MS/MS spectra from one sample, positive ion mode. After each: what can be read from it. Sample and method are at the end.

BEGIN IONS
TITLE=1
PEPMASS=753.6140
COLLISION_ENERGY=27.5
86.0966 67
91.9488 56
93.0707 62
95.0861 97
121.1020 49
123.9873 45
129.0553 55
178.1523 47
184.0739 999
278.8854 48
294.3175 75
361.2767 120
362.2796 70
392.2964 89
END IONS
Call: Low-mass fragments fit 95.0861 C7H11+, 93.0707 C7H9+, 86.0966 C5H12N+. The spectrum may be mixed. Observed at 12.7 min.

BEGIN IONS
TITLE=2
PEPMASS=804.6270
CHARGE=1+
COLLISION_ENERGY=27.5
86.0964 51 C5H12N+
91.9505 43
104.1074 16
125.0008 15
146.9821 23
184.0741 999 C5H15NO4P+
185.0779 12
206.0476 10
314.3826 12
360.0508 13
361.2753 20
497.0503 11
621.4896 19
END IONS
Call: Best ion formula, uncertain: C48H87NO6P+. This ion alone may not settle the call. Confidence 0.83. Observed at 12.7 min.

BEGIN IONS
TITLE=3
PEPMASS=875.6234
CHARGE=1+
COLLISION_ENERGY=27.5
84.9431 108
86.0969 267 C5H12N+
91.9526 625
146.9828 121 C2H5NaO4P+
184.0746 368
239.8454 112
320.0306 97
344.3004 129
624.5713 999
727.1674 108
746.2267 133
748.5643 502
807.6351 175
849.8735 116
END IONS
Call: Best ion formula, uncertain: C48H89N2NaO8P+. This ion alone may not settle the call. Confidence 0.89. Observed at 12.7 min.

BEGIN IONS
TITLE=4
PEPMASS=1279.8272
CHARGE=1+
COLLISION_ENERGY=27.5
91.9494 289
114.9657 103
146.9834 76
169.7929 105
230.8807 81
261.9211 91
264.2691 999 C18H34N+
352.8650 92
362.7807 95
536.3186 90
612.6239 97
948.6248 94 C49H90NO16+
1103.3772 92
END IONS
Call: Ion C65H119N2O22+, likely [M+H]+ of C65H118N2O22; structure open. This scan alone may not settle the call. Confidence 0.74. Observed at 12.7 min.
Ranked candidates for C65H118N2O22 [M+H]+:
CCCCCCCCC=CCCCCCCCCCCCCCC(=O)NC(COC1OC(CO)C(OC2OC(CO)C(O)C(OC3(C(=O)O)CC(O)C(NC(=O)CO)C(C(O)C(O)CO)O3)C2O)C(O)C1O)C(O)C=CCCCCCCCCCCCCC, p=11%
other, p=89%

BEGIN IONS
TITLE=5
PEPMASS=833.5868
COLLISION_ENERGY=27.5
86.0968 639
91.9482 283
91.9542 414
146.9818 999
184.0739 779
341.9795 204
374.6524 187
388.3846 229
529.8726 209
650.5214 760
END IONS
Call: Lipid PC 38:4 (C46H84NO8P, [M+Na]+); chains and positions are not fixed. What was isolated is the M+1 isotope of that ion. Confidence 0.90. Observed at 12.7 min.

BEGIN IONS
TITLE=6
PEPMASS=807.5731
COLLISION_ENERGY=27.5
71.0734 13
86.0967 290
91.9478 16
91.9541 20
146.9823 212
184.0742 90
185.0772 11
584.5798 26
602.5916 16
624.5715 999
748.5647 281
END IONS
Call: Likely the lipid PC 38:6 (C46H80NO8P, [M+H]+). What was isolated is the M+1 isotope of that ion. Confidence 0.76. The spectrum may be mixed. Observed at 12.7 min.

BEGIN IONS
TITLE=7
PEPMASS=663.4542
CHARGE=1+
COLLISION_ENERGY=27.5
57.0704 99 C4H9+
73.9994 103
91.9494 380
195.8805 105
201.0323 99 C8H10O4P+
371.3339 116 C26H43O+
439.2050 251 C26H32O4P+
495.2682 999 C30H40O4P+
551.3298 377 C34H48O4P+
END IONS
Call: Likely Tris(2,4-di-tert-butylphenyl)phosphate, CC(C)(C)c1ccc(OP(=O)(Oc2ccc(C(C)(C)C)cc2C(C)(C)C)Oc2ccc(C(C)(C)C)cc2C(C)(C)C)c(C(C)(C)C)c1 or a close isomer (C42H63O4P, [M+H]+). Confidence 0.85. Observed at 12.7 min.
Ranked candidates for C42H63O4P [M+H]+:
Tris(2,4-di-tert-butylphenyl)phosphate, CC(C)(C)c1ccc(OP(=O)(Oc2ccc(C(C)(C)C)cc2C(C)(C)C)Oc2ccc(C(C)(C)C)cc2C(C)(C)C)c(C(C)(C)C)c1, p=37%
tris(3,5-ditert-butylphenyl) phosphate, CC(C)(C)c1cc(OP(=O)(Oc2cc(C(C)(C)C)cc(C(C)(C)C)c2)Oc2cc(C(C)(C)C)cc(C(C)(C)C)c2)cc(C(C)(C)C)c1, p=4%
other, p=59%

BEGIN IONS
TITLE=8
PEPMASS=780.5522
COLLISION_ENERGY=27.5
57.0704 195 C4H9+
69.0702 275 C5H9+
71.0858 134 C5H11+
83.0856 418 C6H11+
85.1018 157 C6H13+
86.0967 246 C5H12N+
91.9520 542
97.1015 542 C7H13+
111.1172 248 C8H15+
146.9823 999 C2H5NaO4P+
184.0737 254
575.5081 221
597.4845 428
661.7135 127
END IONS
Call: A weak lead: PC 34:2, C42H80NO8P, [M+Na]+. This scan alone may not settle the call. Confidence 0.55. Observed at 12.7 min.

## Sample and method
Mass spectrometer: Thermo Q Exactive Orbitrap
Run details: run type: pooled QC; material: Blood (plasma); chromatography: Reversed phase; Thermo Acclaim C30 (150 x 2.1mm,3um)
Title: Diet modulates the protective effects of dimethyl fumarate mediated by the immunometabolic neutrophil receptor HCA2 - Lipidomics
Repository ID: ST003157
